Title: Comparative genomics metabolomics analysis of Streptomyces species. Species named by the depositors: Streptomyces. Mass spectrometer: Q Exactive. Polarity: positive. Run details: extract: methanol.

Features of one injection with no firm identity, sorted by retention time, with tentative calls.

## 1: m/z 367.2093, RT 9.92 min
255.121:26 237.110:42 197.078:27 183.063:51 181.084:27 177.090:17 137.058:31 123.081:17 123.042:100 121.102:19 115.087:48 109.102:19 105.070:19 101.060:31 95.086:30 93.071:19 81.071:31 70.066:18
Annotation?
By mass alone: 123.081 C8H11O+, 121.102 C9H13+, 115.087 C5H11N2O+, 109.102 C8H13+, 105.070 C8H9+, 101.060 C5H9O2+, 95.086 C7H11+, 93.071 C7H9+, 81.071 C6H9+, 70.066 C4H8N+. Commonly read as 70.066 (proline immonium), though other structures fit. Formula: undetermined. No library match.

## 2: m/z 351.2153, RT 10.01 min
351.215:100[C18H32NaO5+ precursor] 333.204:7[C18H30NaO4+] 293.173:8[C15H26NaO4+] 291.157:8[C15H24NaO4+] 179.105:5[C9H16NaO2+] 133.102:5[C10H13+] 123.081:6[C8H11O+] 123.042:5[C5H8NaO2+] 121.101:8[C9H13+] 119.086:5[C9H11+] 109.101:7[C8H13+] 107.086:7[C8H11+] 105.070:7[C8H9+] 95.086:9[C7H11+] 93.070:9[C7H9+] 91.055:6[C7H7+] 81.071:9[C6H9+] 79.055:6[C6H7+]
Identity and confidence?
C18H32NaO5+; most likely C18H32O5 as [M+Na]+. No structure assigned. This scan alone may not settle the call.

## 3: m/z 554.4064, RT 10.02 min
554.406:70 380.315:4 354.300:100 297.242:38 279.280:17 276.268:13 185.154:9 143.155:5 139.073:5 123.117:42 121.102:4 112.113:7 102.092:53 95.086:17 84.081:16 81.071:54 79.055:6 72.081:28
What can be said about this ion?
By mass alone: 123.117 C9H15+, 112.113 C7H14N+, 102.092 C5H12NO+, 95.086 C7H11+, 84.081 C5H10N+, 81.071 C6H9+, 79.055 C6H7+, 72.081 C4H10N+. Commonly read as 84.081 (lysine or pipecolate immonium), though other structures fit. Formula: undetermined. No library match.

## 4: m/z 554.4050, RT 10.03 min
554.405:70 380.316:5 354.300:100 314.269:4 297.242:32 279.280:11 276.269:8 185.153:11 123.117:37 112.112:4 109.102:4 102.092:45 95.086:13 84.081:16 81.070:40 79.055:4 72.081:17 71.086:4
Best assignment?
By mass alone: 123.117 C9H15+, 102.092 C5H12NO+, 95.086 C7H11+, 84.081 C5H10N+, 81.070 C6H9+, 72.081 C4H10N+. Commonly read as 84.081 (lysine or pipecolate immonium), though other structures fit. Formula: undetermined. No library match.

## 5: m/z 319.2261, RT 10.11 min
303.194:46 263.162:100 261.146:74 151.112:59[C10H15O+] 145.101:47[C11H13+] 133.101:47[C10H13+] 131.086:40[C10H11+] 123.081:41[C8H11O+] 121.101:52[C9H13+] 119.086:39[C9H11+] 109.102:78[C8H13+] 109.065:40[C7H9O+] 107.086:60[C8H11+] 105.070:90[C8H9+] 95.086:52[C7H11+] 93.070:52[C7H9+] 91.055:42[C7H7+] 81.071:81[C6H9+]
Annotation?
C20H31O3+; most likely C20H30O3 as [M+H]+. No structure assigned.
Chance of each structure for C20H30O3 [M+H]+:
- Steviol, C=C1CC23CCC4C(C)(C(=O)O)CCCC4(C)C2CCC1(O)C3 (0.27)
- other (0.73)

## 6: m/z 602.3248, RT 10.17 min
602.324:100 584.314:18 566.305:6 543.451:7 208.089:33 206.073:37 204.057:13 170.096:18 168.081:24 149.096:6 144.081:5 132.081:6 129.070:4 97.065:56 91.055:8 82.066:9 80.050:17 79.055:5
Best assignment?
Losses from the precursor: 2 H2O to 566.305. Ranked ion formulas (unconfirmed): C33H49NO7P+ 0.64. Assuming C33H49NO7P+: fragments: 584.314 C33H47NO6P+, 566.305 C33H45NO5P+, 170.096 C12H12N+, 168.081 C12H10N+, 149.096 C10H13O+, 144.081 C10H10N+, 132.081 C9H10N+, 129.070 C10H9+, 97.065 C6H9O+, 91.055 C7H7+, 82.066 C5H8N+, 80.050 C5H6N+, 79.055 C6H7+. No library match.

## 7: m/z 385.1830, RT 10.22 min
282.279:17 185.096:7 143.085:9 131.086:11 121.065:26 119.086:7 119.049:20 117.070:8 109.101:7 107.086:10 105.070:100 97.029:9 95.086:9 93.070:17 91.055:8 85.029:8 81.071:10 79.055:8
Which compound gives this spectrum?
By mass alone: 131.086 C10H11+, 121.065 C8H9O+, 119.086 C9H11+, 117.070 C9H9+, 109.101 C8H13+, 107.086 C8H11+, 105.070 C8H9+, 97.029 C5H5O2+, 95.086 C7H11+, 93.070 C7H9+, 91.055 C7H7+, 85.029 C4H5O2+, 81.071 C6H9+, 79.055 C6H7+. Ranked ion formulas (unconfirmed): C17H30NaO8+ 0.29. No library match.

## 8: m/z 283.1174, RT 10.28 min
211.095:5 199.130:6 141.091:5[C8H13O2+] 133.101:4 121.056:29 120.053:48 119.086:4 119.049:100[C8H7O+] 109.102:5[C8H13+] 109.065:8[C7H9O+] 107.086:5[C8H11+] 95.086:8[C7H11+] 93.070:6[C7H9+] 91.055:8[C7H7+] 86.097:4 85.065:5[C5H9O+] 83.050:5[C5H7O+] 81.070:5[C6H9+]
Best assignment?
C14H19O6+; most likely C14H18O6 as [M+H]+. No structure assigned. Class: Benzene and substituted derivatives.

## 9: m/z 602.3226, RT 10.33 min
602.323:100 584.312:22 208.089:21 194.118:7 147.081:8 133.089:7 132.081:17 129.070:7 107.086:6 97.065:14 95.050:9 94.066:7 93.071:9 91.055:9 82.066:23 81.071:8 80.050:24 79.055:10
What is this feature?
Losses from the precursor: H2O to 584.312. Ranked ion formulas (unconfirmed): C35H44N3O6+ 0.73. Top candidate: [M+H]+ of C35H43N3O6. Assuming C35H44N3O6+: assigned ions: 584.312 C35H42N3O5+, 194.118 C11H16NO2+, 147.081 C10H11O+, 132.081 C9H10N+, 129.070 C10H9+, 107.086 C8H11+, 97.065 C6H9O+, 95.050 C6H7O+, 94.066 C6H8N+, 93.071 C7H9+, 91.055 C7H7+, 82.066 C5H8N+, 81.071 C6H9+, 80.050 C5H6N+, 79.055 C6H7+. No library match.

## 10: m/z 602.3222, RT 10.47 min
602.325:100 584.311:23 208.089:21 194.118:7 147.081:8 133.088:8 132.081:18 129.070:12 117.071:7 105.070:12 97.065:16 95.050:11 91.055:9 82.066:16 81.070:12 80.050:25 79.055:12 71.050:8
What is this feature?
By mass alone: 132.081 C9H10N+, 129.070 C10H9+, 117.071 C9H9+, 105.070 C8H9+, 97.065 C6H9O+, 95.050 C6H7O+, 91.055 C7H7+, 82.066 C5H8N+, 81.070 C6H9+, 80.050 C5H6N+, 79.055 C6H7+, 71.050 C4H7O+. Commonly read as 91.055 (benzyl or tropylium), though other structures fit. Formula: undetermined. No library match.

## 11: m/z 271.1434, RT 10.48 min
255.174:68 227.059:40 171.117:50[C13H15+] 159.117:40[C12H15+] 157.101:43[C12H13+] 145.101:66[C11H13+] 143.085:41[C11H11+] 134.060:61[C8H8NO+] 131.086:50[C10H11+] 119.086:45[C9H11+] 113.060:100[C6H9O2+] 109.102:47[C8H13+] 107.086:47[C8H11+] 105.070:51[C8H9+] 95.086:64[C7H11+] 93.070:47[C7H9+] 91.055:40[C7H7+] 81.070:53[C6H9+]
Annotation?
Best ion formula, uncertain: C16H19N2O2+. This scan alone may not settle the call.

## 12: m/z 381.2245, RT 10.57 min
381.224:70[C19H34NaO6+ precursor] 193.084:15[C9H14NaO3+] 137.058:13[C6H10NaO2+] 135.117:14[C10H15+] 123.080:12[C8H11O+] 123.042:27[C5H8NaO2+] 121.102:18[C9H13+] 119.049:100[C8H7O+] 109.101:21[C8H13+] 109.065:17[C7H9O+] 107.086:16[C8H11+] 105.070:15[C8H9+] 97.065:18[C6H9O+] 95.086:38[C7H11+] 93.070:27[C7H9+] 91.055:17[C7H7+] 81.070:35[C6H9+] 79.055:18[C6H7+]
Which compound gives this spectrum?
Best ion formula, uncertain: C19H34NaO6+. Another ion of the same compound would help confirm this.

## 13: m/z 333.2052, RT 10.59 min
317.210:32 317.172:17 275.162:100 271.205:16 261.036:19 173.021:24 133.101:18[C10H13+] 123.081:21[C8H11O+] 121.102:17[C9H13+] 119.086:20[C9H11+] 109.102:33[C8H13+] 109.029:16[C6H5O2+] 107.086:17[C8H11+] 105.070:17[C8H9+] 98.985:98 95.086:28[C7H11+] 93.070:21[C7H9+] 81.070:31[C6H9+]
What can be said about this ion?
Best ion formula, uncertain: C20H29O4+.

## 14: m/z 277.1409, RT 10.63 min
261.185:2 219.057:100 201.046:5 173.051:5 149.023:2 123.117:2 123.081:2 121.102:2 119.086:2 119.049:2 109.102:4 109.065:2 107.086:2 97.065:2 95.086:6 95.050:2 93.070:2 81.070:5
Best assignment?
Best ion formula, uncertain: C14H22NaO4+. Another ion of the same compound would help confirm this. Much of the strong signal is not assigned to this ion.

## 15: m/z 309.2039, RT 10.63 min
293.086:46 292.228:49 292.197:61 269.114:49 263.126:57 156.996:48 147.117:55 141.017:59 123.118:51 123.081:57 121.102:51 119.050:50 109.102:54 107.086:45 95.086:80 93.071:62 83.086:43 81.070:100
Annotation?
By mass alone: 123.118 C9H15+, 109.102 C8H13+, 107.086 C8H11+, 95.086 C7H11+, 93.071 C7H9+, 83.086 C6H11+, 81.070 C6H9+. Formula: undetermined. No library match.

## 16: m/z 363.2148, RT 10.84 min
347.139:93 323.139:45 210.091:69 182.096:38 133.101:26[C10H13+] 125.096:27[C8H13O+] 121.102:35[C9H13+] 119.085:31[C9H11+] 119.049:50[C8H7O+] 109.102:51[C8H13+] 107.086:48[C8H11+] 105.070:35[C8H9+] 97.065:26[C6H9O+] 95.086:95[C7H11+] 93.070:56[C7H9+] 91.055:35[C7H7+] 81.070:100[C6H9+] 79.055:33[C6H7+]
What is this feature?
Best ion formula, uncertain: C19H32NaO5+. Another ion of the same compound would help confirm this.

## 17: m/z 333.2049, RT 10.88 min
317.210:29 299.201:17 277.177:100 261.036:17 173.021:19 139.073:18 123.081:23[C8H11O+] 121.101:21[C9H13+] 119.086:19[C9H11+] 109.101:21[C8H13+] 109.029:16[C6H5O2+] 107.086:23[C8H11+] 98.985:84 95.086:38[C7H11+] 93.070:31[C7H9+] 91.055:19[C7H7+] 81.071:39[C6H9+] 79.055:18[C6H7+]
What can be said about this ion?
Best ion formula, uncertain: C20H29O4+.

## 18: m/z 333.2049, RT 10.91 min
317.210:19 299.200:19 277.178:24 261.037:18 193.084:22 123.081:21[C8H11O+] 121.101:22[C9H13+] 119.086:23[C9H11+] 109.101:27[C8H13+] 109.029:18[C6H5O2+] 107.086:24[C8H11+] 105.070:22[C8H9+] 98.985:100 95.086:37[C7H11+] 93.070:28[C7H9+] 91.055:18[C7H7+] 81.071:43[C6H9+] 79.055:20[C6H7+]
Annotation?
C20H29O4+; most likely C20H28O4 as [M+H]+. No structure assigned. This scan alone may not settle the call.
Chance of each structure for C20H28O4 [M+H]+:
- pinusolidic acid, C=C1CCC2C(C)(C(=O)O)CCCC2(C)C1CCC1=CCOC1=O (0.07)
- CC1=CC(=O)CC2C1(C)CCC(C)C2(C)CCC1=CC(=O)OC1O (0.03)
- other (0.90)

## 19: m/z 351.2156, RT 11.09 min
351.214:100[C18H32NaO5+ precursor] 334.282:11 291.192:15 277.177:11 235.130:23[C12H20NaO3+] 123.081:20[C8H11O+] 123.042:11[C5H8NaO2+] 121.102:17[C9H13+] 119.086:16[C9H11+] 119.049:15[C8H7O+] 109.102:19[C8H13+] 107.086:16[C8H11+] 105.070:15[C8H9+] 95.086:21[C7H11+] 93.071:16[C7H9+] 91.055:12[C7H7+] 81.070:25[C6H9+] 79.055:11[C6H7+]
What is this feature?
C18H32NaO5+; most likely C18H32O5 as [M+Na]+. No structure assigned.

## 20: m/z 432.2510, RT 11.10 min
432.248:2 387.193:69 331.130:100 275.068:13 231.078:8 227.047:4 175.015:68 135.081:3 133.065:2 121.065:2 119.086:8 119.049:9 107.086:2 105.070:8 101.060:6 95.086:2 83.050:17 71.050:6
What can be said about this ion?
By mass alone: 119.086 C9H11+, 105.070 C8H9+, 101.060 C5H9O2+, 83.050 C5H7O+, 71.050 C4H7O+. Formula: undetermined. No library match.

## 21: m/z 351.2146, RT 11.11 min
351.214:100[C18H32NaO5+ precursor] 334.282:10 333.204:10[C18H30NaO4+] 291.193:11[C16H28NaO3+] 235.131:26[C12H20NaO3+] 137.096:8[C9H13O+] 135.117:8[C10H15+] 123.081:18[C8H11O+] 121.101:12[C9H13+] 119.086:8[C9H11+] 109.101:12[C8H13+] 107.086:16[C8H11+] 105.070:15[C8H9+] 97.065:8[C6H9O+] 95.086:20[C7H11+] 93.070:16[C7H9+] 91.055:9[C7H7+] 81.071:17[C6H9+]
Annotation?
C18H32NaO5+; most likely C18H32O5 as [M+Na]+. No structure assigned.

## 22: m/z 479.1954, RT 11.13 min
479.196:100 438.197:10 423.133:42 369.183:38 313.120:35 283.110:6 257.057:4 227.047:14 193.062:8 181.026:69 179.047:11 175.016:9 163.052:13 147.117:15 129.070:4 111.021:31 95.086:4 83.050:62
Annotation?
Losses from the precursor: C4H8 to 423.133. By mass alone: 147.117 C11H15+, 129.070 C10H9+, 95.086 C7H11+, 83.050 C5H7O+. Formula: undetermined. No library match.

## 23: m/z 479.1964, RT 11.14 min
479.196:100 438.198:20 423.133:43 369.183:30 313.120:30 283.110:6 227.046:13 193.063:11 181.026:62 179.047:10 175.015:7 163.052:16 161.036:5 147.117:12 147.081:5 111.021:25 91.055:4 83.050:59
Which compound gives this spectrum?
By mass alone: 147.117 C11H15+, 91.055 C7H7+, 83.050 C5H7O+. Formula: undetermined. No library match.

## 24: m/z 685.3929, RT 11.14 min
685.391:100[C37H58NaO10+ precursor] 667.372:11 653.366:43[C36H54NaO9+] 635.351:23 599.336:9 544.254:13 503.260:20 485.250:15 271.107:17 270.103:22 182.081:24 119.086:8[C9H11+] 109.065:9[C7H9O+] 107.086:11[C8H11+] 105.070:11[C8H9+] 95.086:16[C7H11+] 93.070:11[C7H9+] 81.070:10[C6H9+]
Which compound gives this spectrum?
Best ion formula, uncertain: C37H58NaO10+.
Chance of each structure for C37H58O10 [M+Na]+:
- Neocimicigenoside a, CC(=O)OC1C2CC(C)C3C(O2)(OC1(C)C)C(O)C1(C)C2CCC4C(C)(C)C(OC5OCC(O)C(O)C5O)CCC45CC25CCC31C (0.21)
- CC(=O)OC(C1CC(C)C2C(O1)C(=O)C1(C)C3CCC4C(C)(C)C(OC5OCC(O)C(O)C5O)CCC45CC35CCC21C)C(C)(C)O (0.11)
- other (0.68)

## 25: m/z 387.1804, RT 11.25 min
331.130:16 275.068:2 231.078:2 229.099:2 175.015:14 173.036:2 121.065:1 119.049:9[C8H7O+] 105.070:100[C8H9+] 103.055:1 101.060:1 97.065:1 95.050:2 93.070:1 83.050:4 79.055:3 71.050:2
Identity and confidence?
C22H27O6+; most likely C22H26O6 as [M+H]+. No structure assigned.
Chance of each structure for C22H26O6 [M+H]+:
- Cc1ccc(C2OC3COC(c4ccc(C)cc4)OC3C(C(O)CO)O2)cc1 (0.51)
- Cc1ccc(C2OCC(C(O)C(O)C3COC(c4ccc(C)cc4)O3)O2)cc1 (0.05)
- other (0.44)
